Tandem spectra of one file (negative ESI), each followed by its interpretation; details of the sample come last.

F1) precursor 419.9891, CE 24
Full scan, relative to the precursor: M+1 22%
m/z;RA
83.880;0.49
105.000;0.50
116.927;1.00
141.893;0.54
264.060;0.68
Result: Likely inorganic or metal-containing ion. Confidence 0.65. Elutes at 0.9 min.

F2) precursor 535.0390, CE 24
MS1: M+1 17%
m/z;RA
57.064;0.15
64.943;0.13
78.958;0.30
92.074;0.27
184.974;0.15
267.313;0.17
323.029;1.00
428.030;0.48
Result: [M-H]- of C14H22N2O16P2; a weak lead is UDP-xylose, O=c1nc(O)ccn1C1OC(COP(=O)(O)OP(=O)(O)OC2OCC(O)C(O)C2O)C(O)C1O or something close to it. Class: Pyrimidine nucleotides. Confidence 0.56. Elutes at 0.9 min.
Peaks:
  428.030: C13H18O12P2-•
  323.029: C9H12N2O9P-
Possible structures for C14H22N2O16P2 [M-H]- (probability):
  0.56 UDP-xylose, O=c1nc(O)ccn1C1OC(COP(=O)(O)OP(=O)(O)OC2OCC(O)C(O)C2O)C(O)C1O
  0.06 Uridine 5'-(alpha-apio-furanosyl pyrophosphate), O=c1ccn(C2OC(COP(=O)(O)OP(=O)(O)OC3OCC(O)(CO)C3O)C(O)C2O)c(=O)[nH]1
  0.38 none of these

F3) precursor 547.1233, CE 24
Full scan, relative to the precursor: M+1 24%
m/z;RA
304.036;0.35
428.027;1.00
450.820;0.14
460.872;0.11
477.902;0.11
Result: Ranked ion formulas (unconfirmed): C16H29N4O13P2- (score 0.38, explains 60%). Elutes at 0.9 min.

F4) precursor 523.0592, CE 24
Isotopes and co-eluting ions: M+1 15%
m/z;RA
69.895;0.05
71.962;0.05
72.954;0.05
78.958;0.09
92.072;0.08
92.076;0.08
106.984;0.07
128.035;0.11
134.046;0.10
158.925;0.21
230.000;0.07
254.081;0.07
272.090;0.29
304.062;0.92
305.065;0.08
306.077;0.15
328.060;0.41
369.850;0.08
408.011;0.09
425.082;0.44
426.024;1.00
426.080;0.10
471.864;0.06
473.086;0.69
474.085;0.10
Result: Neutral losses: H3PO4 to 425.082. Elutes at 1.0 min.

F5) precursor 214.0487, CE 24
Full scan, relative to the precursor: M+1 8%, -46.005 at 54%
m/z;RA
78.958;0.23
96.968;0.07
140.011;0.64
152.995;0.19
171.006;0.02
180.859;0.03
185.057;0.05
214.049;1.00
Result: Tentative composition C5H13NO6P-. Another ion of the same compound would help confirm this. Elutes at 1.0 min.

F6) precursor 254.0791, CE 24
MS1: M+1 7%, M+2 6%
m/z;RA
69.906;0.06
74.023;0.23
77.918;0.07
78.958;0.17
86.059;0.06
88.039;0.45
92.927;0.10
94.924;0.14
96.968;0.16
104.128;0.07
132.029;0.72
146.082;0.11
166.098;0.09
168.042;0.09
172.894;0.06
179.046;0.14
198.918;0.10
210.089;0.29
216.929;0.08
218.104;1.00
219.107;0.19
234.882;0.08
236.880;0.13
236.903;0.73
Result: Probably not a sample metabolite as such: magnesium adduct ion, MgC12H12N3O2-. Confidence 0.52. Elutes at 1.0 min.

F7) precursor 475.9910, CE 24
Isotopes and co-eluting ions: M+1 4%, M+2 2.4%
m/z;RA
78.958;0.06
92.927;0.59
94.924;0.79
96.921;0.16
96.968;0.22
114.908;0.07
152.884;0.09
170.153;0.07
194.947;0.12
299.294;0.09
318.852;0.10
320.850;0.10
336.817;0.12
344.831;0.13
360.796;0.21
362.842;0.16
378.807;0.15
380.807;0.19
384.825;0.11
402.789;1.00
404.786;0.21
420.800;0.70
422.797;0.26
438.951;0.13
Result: Likely inorganic or metal-containing ion. Confidence 0.80. Elutes at 1.0 min.

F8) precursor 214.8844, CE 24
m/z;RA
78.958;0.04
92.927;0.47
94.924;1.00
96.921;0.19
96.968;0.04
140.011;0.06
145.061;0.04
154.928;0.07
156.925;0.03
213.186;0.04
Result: Likely inorganic or metal-containing ion. Confidence 0.80. The spectrum may be mixed. Elutes at 1.1 min.

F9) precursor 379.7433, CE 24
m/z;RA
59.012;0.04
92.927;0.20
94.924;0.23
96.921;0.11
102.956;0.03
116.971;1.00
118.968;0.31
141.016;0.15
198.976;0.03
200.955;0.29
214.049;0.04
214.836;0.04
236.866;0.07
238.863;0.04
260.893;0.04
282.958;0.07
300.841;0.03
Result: Likely inorganic or metal-containing ion. Confidence 0.65. The spectrum may be mixed. Elutes at 1.1 min.

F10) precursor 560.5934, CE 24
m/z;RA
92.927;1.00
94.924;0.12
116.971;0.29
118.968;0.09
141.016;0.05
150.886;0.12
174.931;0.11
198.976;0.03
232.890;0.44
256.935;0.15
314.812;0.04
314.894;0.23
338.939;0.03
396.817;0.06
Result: Likely inorganic or metal-containing ion. Confidence 0.80. Elutes at 1.1 min.

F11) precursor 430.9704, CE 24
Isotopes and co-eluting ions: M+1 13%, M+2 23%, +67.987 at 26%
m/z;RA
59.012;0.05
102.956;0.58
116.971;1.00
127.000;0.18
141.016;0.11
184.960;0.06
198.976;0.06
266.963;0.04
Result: Likely inorganic or metal-containing ion. Confidence 0.80. Elutes at 1.2 min.

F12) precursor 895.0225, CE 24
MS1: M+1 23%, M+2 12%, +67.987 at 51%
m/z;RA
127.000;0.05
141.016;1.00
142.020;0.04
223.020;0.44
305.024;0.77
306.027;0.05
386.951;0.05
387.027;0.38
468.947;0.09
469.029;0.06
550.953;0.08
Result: Probably not a sample metabolite as such: salt cluster ion, C22H33O22Na9K-. Confidence 0.82. Elutes at 1.2 min.

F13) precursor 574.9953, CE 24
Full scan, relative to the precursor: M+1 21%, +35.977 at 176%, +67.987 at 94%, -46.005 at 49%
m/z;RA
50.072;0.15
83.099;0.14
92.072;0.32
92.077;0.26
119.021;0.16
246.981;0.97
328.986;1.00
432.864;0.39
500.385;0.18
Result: Likely inorganic or metal-containing ion. Confidence 0.80. Elutes at 1.2 min.

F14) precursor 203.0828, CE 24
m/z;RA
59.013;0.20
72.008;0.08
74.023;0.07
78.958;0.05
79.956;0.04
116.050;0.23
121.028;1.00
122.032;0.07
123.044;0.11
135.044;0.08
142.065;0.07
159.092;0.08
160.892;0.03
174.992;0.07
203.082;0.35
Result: Tentative composition C11H11N2O2-. The call may need more than this one scan. The spectrum may be mixed. Elutes at 1.3 min.

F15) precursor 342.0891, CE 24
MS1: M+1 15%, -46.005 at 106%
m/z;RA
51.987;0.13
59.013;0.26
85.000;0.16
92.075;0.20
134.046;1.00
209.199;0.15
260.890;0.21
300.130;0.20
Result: Tentative composition C12H16N5O5S-. Confidence 0.66. Elutes at 1.4 min.
Peaks:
  134.046: C4H8NO4-

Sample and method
Sample origin: Homo sapiens
Mass spectrometer: Thermo Q Exactive Orbitrap
Study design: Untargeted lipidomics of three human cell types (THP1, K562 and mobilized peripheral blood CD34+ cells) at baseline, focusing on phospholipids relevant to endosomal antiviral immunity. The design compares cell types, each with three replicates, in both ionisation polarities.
Strain: THP1
Material: cultured cells
Genotype: IFITM3 overexpression
Run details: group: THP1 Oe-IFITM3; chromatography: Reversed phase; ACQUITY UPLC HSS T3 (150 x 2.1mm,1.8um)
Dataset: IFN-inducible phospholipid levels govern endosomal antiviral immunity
